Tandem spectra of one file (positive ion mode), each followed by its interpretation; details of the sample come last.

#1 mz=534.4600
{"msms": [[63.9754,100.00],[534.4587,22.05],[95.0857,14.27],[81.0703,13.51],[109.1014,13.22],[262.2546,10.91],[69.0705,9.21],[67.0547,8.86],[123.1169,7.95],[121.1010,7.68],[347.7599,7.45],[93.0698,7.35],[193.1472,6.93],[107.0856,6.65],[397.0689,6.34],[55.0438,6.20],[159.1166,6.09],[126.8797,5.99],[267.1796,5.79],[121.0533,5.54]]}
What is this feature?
Small ions: 159.1166 C12H15+, 123.1169 C9H15+, 109.1014 C8H13+, 107.0856 C8H11+, 95.0857 C7H11+, 93.0698 C7H9+, 81.0703 C6H9+, 69.0705 C5H9+, 67.0547 C5H7+. RT 10.3 min.

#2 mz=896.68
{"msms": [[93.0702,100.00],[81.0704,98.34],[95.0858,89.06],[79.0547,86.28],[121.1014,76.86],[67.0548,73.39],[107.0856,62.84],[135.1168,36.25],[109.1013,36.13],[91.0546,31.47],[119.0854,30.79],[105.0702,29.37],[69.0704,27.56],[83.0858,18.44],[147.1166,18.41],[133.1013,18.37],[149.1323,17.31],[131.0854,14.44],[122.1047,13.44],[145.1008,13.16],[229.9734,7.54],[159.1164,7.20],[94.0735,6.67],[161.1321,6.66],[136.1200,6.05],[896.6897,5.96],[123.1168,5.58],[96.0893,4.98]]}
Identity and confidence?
Small ions: 161.1321 C12H17+, 159.1164 C12H15+, 149.1323 C11H17+, 147.1166 C11H15+, 145.1008 C11H13+, 131.0854 C10H11+, 123.1168 C9H15+, 119.0854 C9H11+, 109.1013 C8H13+, 107.0856 C8H11+, 105.0702 C8H9+, 95.0858 C7H11+, 93.0702 C7H9+, 91.0546 C7H7+, 83.0858 C6H11+, 81.0704 C6H9+, 79.0547 C6H7+, 69.0704 C5H9+, 67.0548 C5H7+. Possible markers: 91.0546 (benzyl or tropylium). RT 10.8 min.

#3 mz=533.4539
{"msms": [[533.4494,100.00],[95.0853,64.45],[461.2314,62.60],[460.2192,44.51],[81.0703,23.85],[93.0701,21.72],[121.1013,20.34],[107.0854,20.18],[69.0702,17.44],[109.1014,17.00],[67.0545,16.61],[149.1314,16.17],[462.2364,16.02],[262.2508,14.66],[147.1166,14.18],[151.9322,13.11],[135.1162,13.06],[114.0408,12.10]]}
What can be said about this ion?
Small ions: 147.1166 C11H15+, 109.1014 C8H13+, 107.0854 C8H11+, 95.0853 C7H11+, 93.0701 C7H9+, 81.0703 C6H9+, 69.0702 C5H9+, 67.0545 C5H7+. RT 10.3 min.

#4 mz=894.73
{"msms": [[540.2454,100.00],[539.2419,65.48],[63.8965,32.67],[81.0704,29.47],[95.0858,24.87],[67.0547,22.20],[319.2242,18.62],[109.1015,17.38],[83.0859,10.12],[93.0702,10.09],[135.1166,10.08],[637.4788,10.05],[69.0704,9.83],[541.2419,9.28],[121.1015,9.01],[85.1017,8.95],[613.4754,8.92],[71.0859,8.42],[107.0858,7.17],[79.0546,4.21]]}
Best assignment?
Small ions: 109.1015 C8H13+, 107.0858 C8H11+, 95.0858 C7H11+, 93.0702 C7H9+, 85.1017 C6H13+, 83.0859 C6H11+, 81.0704 C6H9+, 71.0859 C5H11+, 69.0704 C5H9+, 67.0547 C5H7+. RT 10.4 min.

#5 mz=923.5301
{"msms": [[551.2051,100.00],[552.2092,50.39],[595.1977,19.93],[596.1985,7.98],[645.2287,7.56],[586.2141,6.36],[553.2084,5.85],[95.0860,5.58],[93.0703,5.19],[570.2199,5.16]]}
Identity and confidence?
Small ions: 95.0860 C7H11+, 93.0703 C7H9+. RT 11.0 min.

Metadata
Organism: Euphorbiaceae
Mass spectrometer: Q-Exactive Plus
Preparation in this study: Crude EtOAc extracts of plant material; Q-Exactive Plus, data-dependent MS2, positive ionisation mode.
Run details: material: plant crude extract; setting: New Caledonia; method: Q-Exactive Plus, ddMS2, positive mode; extract: ethyl acetate
Title: New Caledonian Euphorbiaceae part1
Repository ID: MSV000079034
